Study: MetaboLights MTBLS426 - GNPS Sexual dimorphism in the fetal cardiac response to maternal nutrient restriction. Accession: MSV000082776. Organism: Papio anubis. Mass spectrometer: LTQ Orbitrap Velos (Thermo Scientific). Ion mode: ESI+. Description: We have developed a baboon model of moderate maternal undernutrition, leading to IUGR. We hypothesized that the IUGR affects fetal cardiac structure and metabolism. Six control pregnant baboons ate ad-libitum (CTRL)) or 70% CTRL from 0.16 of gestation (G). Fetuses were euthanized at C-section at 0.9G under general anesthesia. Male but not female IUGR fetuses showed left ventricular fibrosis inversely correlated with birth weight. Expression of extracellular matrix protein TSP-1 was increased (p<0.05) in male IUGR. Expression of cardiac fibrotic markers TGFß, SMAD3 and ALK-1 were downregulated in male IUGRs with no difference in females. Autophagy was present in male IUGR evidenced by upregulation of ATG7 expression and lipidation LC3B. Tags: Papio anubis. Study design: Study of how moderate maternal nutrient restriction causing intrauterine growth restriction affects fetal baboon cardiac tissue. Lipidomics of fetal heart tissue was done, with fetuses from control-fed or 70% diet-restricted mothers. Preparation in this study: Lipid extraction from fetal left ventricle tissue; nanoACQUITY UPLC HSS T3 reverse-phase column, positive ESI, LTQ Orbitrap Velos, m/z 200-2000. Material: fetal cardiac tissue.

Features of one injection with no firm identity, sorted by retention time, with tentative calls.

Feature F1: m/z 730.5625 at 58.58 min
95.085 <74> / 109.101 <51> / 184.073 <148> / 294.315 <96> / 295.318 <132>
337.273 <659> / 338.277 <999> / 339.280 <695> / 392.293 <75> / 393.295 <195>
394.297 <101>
Small ions: 109.101 C8H13+, 95.085 C7H11+.

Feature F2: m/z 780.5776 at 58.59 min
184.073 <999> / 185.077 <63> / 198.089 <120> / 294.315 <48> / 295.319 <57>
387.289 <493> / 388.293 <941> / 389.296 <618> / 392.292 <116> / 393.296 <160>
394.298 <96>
Ion formula probably C45H81NO7P+. The selected precursor is its M+2 isotope peak.

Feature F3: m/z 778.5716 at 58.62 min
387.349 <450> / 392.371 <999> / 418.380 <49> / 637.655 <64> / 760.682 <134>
Ion formula C45H81NO7P+; adduct and structure open. A better scan would help confirm this. Much of the strong signal is not assigned to this ion.

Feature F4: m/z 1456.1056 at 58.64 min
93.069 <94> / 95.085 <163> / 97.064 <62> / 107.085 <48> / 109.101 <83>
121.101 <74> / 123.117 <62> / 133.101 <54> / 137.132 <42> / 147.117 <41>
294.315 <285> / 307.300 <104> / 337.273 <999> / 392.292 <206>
Small ions: 133.101 C10H13+, 123.117 C9H15+, 121.101 C9H13+, 109.101 C8H13+, 95.085 C7H11+, 93.069 C7H9+.

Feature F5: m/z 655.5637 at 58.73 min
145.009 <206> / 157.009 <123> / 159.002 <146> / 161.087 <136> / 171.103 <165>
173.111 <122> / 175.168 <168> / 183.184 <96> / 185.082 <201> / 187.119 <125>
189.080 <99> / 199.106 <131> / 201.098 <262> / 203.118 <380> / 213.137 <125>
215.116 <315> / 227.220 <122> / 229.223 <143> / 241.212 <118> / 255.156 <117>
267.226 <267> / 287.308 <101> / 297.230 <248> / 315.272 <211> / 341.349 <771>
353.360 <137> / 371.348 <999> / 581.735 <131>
Ion formula C43H75O4+; adduct and structure open. A better scan would help confirm this. Much of the strong signal is not assigned to this ion.

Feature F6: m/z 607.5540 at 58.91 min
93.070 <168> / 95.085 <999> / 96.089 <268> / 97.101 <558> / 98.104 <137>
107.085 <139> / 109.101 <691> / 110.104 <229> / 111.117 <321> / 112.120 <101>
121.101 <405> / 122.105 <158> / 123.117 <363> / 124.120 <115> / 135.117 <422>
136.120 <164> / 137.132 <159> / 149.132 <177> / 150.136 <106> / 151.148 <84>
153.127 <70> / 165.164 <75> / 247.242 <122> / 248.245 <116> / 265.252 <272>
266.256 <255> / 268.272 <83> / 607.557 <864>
Formula candidates: C41H71N2O+, score 0.18. Small ions: 165.164 C12H21+, 153.127 C10H17O+, 151.148 C11H19+, 149.132 C11H17+, 137.132 C10H17+, 135.117 C10H15+, 123.117 C9H15+, 121.101 C9H13+, 111.117 C8H15+, 109.101 C8H13+, 107.085 C8H11+, 97.101 C7H13+, 95.085 C7H11+, 93.070 C7H9+.

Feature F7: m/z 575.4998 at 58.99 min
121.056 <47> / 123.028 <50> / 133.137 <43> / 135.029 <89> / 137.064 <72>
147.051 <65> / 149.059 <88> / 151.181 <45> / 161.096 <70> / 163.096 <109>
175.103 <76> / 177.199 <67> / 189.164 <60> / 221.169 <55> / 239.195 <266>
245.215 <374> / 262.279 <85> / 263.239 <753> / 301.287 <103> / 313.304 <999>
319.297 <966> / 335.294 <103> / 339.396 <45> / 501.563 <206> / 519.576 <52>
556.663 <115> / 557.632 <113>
Ion formula C37H67O4+; adduct and structure open. A better scan would help confirm this.

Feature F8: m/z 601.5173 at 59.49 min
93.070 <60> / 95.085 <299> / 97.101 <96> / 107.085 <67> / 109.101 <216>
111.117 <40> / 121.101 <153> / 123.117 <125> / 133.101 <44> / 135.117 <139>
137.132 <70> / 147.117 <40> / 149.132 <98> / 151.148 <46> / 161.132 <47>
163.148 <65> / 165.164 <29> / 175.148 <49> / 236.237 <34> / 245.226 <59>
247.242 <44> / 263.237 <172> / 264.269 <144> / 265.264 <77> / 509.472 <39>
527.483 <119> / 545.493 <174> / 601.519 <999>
Likely formula C39H70O5 ([M+H-H2O]+, ion C39H69O4+).
Fragment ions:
- 93.070 C7H9+
- 95.085 C7H11+
- 97.101 C7H13+
- 107.085 C8H11+
- 109.101 C8H13+
- 111.117 C8H15+
- 121.101 C9H13+
- 123.117 C9H15+
- 133.101 C10H13+
- 135.117 C10H15+
- 137.132 C10H17+
- 147.117 C11H15+
- 149.132 C11H17+
- 151.148 C11H19+
- 161.132 C12H17+
- 163.148 C12H19+
- 165.164 C12H21+
- 175.148 C13H19+
- 245.226 C18H29+
- 247.242 C18H31+
- 263.237 C18H31O+
- 509.472 C36H61O+
- 527.483 C36H63O2+
- 545.493 C36H65O3+
- 601.519 C39H69O4+ precursor
